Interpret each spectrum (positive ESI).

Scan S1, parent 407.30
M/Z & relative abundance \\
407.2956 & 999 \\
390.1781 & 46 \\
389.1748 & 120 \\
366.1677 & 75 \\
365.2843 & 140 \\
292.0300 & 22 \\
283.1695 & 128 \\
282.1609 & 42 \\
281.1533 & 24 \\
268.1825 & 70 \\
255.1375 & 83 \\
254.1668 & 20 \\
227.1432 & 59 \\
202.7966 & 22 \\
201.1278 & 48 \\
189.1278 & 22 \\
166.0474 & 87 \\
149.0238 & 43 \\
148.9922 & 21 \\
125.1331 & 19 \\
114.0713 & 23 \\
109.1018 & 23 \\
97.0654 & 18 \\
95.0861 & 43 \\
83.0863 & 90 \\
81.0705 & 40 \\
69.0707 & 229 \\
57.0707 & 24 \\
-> Low-mass fragments fit 125.1331 C9H17+, 109.1018 C8H13+, 97.0654 C6H9O+, 95.0861 C7H11+, 83.0863 C6H11+, 81.0705 C6H9+, 69.0707 C5H9+, 57.0707 C4H9+. Elutes at 53.0 min.

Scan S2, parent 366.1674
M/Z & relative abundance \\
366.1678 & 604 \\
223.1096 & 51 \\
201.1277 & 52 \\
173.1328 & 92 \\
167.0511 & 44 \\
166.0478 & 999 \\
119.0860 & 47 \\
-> Low-mass fragments fit 173.1328 C13H17+. Elutes at 53.0 min.

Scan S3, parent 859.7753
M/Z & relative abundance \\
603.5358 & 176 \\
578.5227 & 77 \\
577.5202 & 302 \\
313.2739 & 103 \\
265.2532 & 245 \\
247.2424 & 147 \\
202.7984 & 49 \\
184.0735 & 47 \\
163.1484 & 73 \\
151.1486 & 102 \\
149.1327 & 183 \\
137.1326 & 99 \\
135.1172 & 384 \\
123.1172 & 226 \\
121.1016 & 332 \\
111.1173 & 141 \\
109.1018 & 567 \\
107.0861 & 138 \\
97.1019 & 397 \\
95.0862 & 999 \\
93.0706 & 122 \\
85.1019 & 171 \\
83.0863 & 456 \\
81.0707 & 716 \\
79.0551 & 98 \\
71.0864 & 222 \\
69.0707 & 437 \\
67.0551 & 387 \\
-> Low-mass fragments fit 163.1484 C12H19+, 151.1486 C11H19+, 137.1326 C10H17+, 123.1172 C9H15+, 121.1016 C9H13+, 111.1173 C8H15+, 109.1018 C8H13+, 107.0861 C8H11+, 97.1019 C7H13+, 95.0862 C7H11+, 93.0706 C7H9+, 85.1019 C6H13+, 83.0863 C6H11+, 81.0707 C6H9+, 79.0551 C6H7+, 71.0864 C5H11+, 69.0707 C5H9+, 67.0551 C5H7+. Elutes at 53.0 min.

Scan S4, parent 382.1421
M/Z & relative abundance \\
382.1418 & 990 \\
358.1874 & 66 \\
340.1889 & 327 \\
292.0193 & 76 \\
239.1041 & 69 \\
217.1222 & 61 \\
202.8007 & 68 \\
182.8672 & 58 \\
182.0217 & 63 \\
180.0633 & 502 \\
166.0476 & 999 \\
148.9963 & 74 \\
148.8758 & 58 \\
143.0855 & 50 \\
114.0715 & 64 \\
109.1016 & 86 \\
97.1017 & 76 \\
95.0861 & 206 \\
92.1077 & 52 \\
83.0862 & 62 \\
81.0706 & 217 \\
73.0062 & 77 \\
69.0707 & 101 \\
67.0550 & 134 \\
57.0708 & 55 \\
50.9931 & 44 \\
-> Low-mass fragments fit 143.0855 C11H11+, 109.1016 C8H13+, 97.1017 C7H13+, 95.0861 C7H11+, 83.0862 C6H11+, 81.0706 C6H9+, 69.0707 C5H9+, 67.0550 C5H7+, 57.0708 C4H9+. Elutes at 53.1 min.

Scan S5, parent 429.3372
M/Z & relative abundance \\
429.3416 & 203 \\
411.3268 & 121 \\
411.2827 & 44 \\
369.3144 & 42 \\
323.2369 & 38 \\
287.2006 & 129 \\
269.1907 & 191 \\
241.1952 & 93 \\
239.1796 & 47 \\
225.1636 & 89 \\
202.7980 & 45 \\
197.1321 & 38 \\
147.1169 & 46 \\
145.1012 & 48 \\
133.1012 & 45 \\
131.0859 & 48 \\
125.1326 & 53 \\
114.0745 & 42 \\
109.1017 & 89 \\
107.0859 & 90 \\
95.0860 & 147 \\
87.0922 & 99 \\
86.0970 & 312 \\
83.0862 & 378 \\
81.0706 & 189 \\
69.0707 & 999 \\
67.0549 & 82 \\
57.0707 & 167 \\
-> Low-mass fragments fit 125.1326 C9H17+, 109.1017 C8H13+, 107.0859 C8H11+, 95.0860 C7H11+, 87.0922 C4H11N2+, 86.0970 C5H12N+, 83.0862 C6H11+, 81.0706 C6H9+, 69.0707 C5H9+, 67.0549 C5H7+, 57.0707 C4H9+. Possible markers: 86.0970 (leucine or isoleucine immonium). Elutes at 53.2 min.

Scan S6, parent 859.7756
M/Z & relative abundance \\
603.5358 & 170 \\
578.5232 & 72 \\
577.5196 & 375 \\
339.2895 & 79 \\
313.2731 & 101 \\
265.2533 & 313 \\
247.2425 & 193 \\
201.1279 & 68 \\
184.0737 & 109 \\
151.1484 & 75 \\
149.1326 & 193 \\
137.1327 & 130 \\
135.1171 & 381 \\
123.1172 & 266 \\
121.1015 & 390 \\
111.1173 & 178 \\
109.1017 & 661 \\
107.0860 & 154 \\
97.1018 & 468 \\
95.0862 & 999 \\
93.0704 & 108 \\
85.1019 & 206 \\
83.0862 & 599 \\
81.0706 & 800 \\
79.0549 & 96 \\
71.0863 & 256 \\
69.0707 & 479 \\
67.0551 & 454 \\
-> Low-mass fragments fit 151.1484 C11H19+, 137.1327 C10H17+, 123.1172 C9H15+, 121.1015 C9H13+, 111.1173 C8H15+, 109.1017 C8H13+, 107.0860 C8H11+, 97.1018 C7H13+, 95.0862 C7H11+, 93.0704 C7H9+, 85.1019 C6H13+, 83.0862 C6H11+, 81.0706 C6H9+, 79.0549 C6H7+, 71.0863 C5H11+, 69.0707 C5H9+, 67.0551 C5H7+. Elutes at 53.3 min.

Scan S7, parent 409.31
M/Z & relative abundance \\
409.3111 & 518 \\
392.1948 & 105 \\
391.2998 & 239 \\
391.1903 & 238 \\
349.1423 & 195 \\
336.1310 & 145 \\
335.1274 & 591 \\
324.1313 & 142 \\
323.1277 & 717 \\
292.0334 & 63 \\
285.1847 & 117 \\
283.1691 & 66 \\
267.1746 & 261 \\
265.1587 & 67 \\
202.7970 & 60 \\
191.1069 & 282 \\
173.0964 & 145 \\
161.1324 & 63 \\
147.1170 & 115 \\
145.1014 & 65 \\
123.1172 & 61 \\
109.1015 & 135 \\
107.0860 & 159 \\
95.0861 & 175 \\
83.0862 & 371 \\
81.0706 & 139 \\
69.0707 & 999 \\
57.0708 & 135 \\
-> Low-mass fragments fit 147.1170 C11H15+, 145.1014 C11H13+, 123.1172 C9H15+, 109.1015 C8H13+, 107.0860 C8H11+, 95.0861 C7H11+, 83.0862 C6H11+, 81.0706 C6H9+, 69.0707 C5H9+, 57.0708 C4H9+. Elutes at 53.4 min.

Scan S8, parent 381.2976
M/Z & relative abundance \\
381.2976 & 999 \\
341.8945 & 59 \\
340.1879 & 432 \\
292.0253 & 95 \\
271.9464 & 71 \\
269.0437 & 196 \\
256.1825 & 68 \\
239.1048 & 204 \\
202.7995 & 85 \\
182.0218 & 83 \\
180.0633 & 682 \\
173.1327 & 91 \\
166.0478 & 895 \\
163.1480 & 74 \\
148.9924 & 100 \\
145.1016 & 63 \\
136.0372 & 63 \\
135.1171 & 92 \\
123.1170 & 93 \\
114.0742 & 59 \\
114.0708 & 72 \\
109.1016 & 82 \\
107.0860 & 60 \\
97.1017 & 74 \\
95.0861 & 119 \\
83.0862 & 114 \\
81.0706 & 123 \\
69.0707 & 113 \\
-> Low-mass fragments fit 173.1327 C13H17+, 145.1016 C11H13+, 123.1170 C9H15+, 109.1016 C8H13+, 107.0860 C8H11+, 97.1017 C7H13+, 95.0861 C7H11+, 83.0862 C6H11+, 81.0706 C6H9+, 69.0707 C5H9+. Elutes at 53.4 min.

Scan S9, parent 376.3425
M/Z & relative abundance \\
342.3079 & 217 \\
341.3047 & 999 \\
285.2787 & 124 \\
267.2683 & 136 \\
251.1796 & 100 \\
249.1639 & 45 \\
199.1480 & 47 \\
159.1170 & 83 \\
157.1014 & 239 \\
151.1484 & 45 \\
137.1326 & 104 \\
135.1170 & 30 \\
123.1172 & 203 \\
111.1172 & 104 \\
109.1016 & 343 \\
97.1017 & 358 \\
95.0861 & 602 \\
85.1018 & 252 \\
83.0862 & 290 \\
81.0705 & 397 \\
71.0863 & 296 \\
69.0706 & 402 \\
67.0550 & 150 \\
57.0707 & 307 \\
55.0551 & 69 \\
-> Low-mass fragments fit 159.1170 C12H15+, 157.1014 C12H13+, 137.1326 C10H17+, 123.1172 C9H15+, 111.1172 C8H15+, 109.1016 C8H13+, 97.1017 C7H13+, 95.0861 C7H11+, 85.1018 C6H13+, 83.0862 C6H11+, 81.0705 C6H9+, 71.0863 C5H11+, 69.0706 C5H9+, 67.0550 C5H7+, 57.0707 C4H9+, 55.0551 C4H7+. Elutes at 53.4 min.

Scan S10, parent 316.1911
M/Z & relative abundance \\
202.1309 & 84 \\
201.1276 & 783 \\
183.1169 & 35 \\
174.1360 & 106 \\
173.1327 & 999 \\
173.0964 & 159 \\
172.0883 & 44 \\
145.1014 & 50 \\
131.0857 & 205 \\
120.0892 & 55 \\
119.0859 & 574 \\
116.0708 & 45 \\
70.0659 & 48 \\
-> Low-mass fragments fit 173.1327 C13H17+, 145.1014 C11H13+, 131.0857 C10H11+, 119.0859 C9H11+. Elutes at 53.4 min.

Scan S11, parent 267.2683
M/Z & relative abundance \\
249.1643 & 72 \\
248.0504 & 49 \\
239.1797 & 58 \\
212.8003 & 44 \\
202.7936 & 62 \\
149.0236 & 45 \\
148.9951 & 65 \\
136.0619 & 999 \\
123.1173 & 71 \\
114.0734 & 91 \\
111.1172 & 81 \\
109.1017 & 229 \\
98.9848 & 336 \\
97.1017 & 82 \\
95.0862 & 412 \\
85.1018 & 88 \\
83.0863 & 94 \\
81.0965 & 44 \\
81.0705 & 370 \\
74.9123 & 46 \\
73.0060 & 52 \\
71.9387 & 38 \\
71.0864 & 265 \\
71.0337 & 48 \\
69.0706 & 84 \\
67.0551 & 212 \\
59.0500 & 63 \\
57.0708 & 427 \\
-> Low-mass fragments fit 123.1173 C9H15+, 111.1172 C8H15+, 109.1017 C8H13+, 97.1017 C7H13+, 95.0862 C7H11+, 85.1018 C6H13+, 83.0863 C6H11+, 81.0705 C6H9+, 71.0864 C5H11+, 69.0706 C5H9+, 67.0551 C5H7+, 59.0500 C3H7O+, 57.0708 C4H9+. Elutes at 53.5 min.

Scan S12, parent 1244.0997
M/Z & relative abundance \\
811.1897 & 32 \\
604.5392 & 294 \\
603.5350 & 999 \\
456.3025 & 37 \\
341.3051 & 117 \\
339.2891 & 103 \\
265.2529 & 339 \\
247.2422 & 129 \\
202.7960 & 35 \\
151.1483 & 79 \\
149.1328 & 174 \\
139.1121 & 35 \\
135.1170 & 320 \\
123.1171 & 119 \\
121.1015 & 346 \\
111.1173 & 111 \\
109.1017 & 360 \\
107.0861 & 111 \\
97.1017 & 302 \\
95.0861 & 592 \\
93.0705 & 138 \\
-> Low-mass fragments fit 151.1483 C11H19+, 123.1171 C9H15+, 121.1015 C9H13+, 111.1173 C8H15+, 109.1017 C8H13+, 107.0861 C8H11+, 97.1017 C7H13+, 95.0861 C7H11+, 93.0705 C7H9+. Elutes at 53.5 min.

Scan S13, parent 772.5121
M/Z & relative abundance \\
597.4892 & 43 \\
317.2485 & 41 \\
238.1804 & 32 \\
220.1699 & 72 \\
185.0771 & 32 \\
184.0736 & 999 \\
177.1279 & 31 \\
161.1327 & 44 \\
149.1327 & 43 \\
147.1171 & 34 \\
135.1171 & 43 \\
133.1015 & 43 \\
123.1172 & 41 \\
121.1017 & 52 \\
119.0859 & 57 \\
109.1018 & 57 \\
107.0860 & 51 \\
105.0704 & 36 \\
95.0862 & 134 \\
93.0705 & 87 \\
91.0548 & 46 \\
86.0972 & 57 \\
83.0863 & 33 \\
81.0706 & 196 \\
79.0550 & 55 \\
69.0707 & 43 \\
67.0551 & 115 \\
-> Low-mass fragments fit 121.1017 C9H13+, 119.0859 C9H11+, 109.1018 C8H13+, 107.0860 C8H11+, 95.0862 C7H11+, 93.0705 C7H9+, 86.0972 C5H12N+, 81.0706 C6H9+, 79.0550 C6H7+, 67.0551 C5H7+. Elutes at 53.6 min.

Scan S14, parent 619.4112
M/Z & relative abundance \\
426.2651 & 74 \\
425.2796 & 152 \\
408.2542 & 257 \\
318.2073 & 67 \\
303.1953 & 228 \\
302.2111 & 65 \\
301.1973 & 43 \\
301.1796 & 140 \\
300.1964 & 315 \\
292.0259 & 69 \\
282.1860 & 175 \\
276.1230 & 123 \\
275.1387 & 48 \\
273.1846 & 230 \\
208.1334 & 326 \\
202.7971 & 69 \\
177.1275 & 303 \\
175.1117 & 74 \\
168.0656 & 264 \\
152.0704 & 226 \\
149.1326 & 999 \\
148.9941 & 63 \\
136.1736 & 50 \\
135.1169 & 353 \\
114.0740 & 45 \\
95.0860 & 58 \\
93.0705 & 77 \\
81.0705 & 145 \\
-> Low-mass fragments fit 95.0860 C7H11+, 93.0705 C7H9+, 81.0705 C6H9+. Elutes at 53.6 min.

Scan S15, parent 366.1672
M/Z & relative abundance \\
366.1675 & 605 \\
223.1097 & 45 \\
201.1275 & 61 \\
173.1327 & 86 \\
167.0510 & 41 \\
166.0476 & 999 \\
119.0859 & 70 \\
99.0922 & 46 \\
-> Low-mass fragments fit 173.1327 C13H17+, 119.0859 C9H11+. Elutes at 53.7 min.

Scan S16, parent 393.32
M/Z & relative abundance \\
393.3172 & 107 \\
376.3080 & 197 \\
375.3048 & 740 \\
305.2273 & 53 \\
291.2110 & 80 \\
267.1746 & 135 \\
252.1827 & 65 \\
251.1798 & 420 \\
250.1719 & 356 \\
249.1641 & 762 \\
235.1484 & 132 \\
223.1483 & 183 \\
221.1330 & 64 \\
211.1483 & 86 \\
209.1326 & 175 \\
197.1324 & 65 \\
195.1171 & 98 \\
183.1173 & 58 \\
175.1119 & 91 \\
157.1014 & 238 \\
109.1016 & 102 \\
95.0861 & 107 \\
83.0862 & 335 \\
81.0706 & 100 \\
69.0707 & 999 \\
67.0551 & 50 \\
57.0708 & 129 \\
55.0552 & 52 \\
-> Low-mass fragments fit 157.1014 C12H13+, 109.1016 C8H13+, 95.0861 C7H11+, 83.0862 C6H11+, 81.0706 C6H9+, 69.0707 C5H9+, 67.0551 C5H7+, 57.0708 C4H9+, 55.0552 C4H7+. Elutes at 53.7 min.

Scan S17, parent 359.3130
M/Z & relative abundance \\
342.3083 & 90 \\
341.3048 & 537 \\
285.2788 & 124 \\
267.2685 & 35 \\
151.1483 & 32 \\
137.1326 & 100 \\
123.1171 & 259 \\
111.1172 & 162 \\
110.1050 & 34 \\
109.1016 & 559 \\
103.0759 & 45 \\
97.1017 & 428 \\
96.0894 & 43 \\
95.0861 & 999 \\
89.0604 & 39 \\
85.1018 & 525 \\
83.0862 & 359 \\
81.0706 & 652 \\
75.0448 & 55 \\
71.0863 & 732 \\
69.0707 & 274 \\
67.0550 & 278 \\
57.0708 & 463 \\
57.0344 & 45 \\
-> Low-mass fragments fit 137.1326 C10H17+, 123.1171 C9H15+, 111.1172 C8H15+, 109.1016 C8H13+, 97.1017 C7H13+, 95.0861 C7H11+, 85.1018 C6H13+, 83.0862 C6H11+, 81.0706 C6H9+, 75.0448 C3H7O2+, 71.0863 C5H11+, 69.0707 C5H9+, 67.0550 C5H7+, 57.0708 C4H9+. Elutes at 53.7 min.

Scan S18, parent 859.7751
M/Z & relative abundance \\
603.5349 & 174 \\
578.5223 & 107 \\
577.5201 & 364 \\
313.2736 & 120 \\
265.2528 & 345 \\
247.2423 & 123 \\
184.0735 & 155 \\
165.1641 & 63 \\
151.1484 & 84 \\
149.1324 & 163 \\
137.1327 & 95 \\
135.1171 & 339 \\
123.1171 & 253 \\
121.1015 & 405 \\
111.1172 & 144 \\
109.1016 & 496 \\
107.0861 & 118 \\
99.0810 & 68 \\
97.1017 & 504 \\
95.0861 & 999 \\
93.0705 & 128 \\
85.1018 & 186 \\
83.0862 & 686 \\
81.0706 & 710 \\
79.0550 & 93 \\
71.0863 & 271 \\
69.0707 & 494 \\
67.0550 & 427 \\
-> Low-mass fragments fit 165.1641 C12H21+, 151.1484 C11H19+, 137.1327 C10H17+, 123.1171 C9H15+, 121.1015 C9H13+, 111.1172 C8H15+, 109.1016 C8H13+, 107.0861 C8H11+, 99.0810 C6H11O+, 97.1017 C7H13+, 95.0861 C7H11+, 93.0705 C7H9+, 85.1018 C6H13+, 83.0862 C6H11+, 81.0706 C6H9+, 79.0550 C6H7+, 71.0863 C5H11+, 69.0707 C5H9+, 67.0550 C5H7+. Elutes at 53.7 min.

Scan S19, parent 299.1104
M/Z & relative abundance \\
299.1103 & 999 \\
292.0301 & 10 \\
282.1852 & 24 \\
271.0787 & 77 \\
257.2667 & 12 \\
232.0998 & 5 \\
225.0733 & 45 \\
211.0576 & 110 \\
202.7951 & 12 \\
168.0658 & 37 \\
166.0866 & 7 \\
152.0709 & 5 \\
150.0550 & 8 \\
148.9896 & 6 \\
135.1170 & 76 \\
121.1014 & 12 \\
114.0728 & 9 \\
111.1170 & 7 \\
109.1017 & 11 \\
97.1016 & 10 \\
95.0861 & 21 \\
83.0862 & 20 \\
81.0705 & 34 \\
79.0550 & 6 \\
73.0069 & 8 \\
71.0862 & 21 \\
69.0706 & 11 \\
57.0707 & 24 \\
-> Low-mass fragments fit 121.1014 C9H13+, 111.1170 C8H15+, 109.1017 C8H13+, 97.1016 C7H13+, 95.0861 C7H11+, 83.0862 C6H11+, 81.0705 C6H9+, 79.0550 C6H7+, 71.0862 C5H11+, 69.0706 C5H9+, 57.0707 C4H9+. Elutes at 53.7 min.

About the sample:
Organism: Aspergillus aculeatus
Mass spectrometer: Q Exactive
Project: FAC-MS A terreus
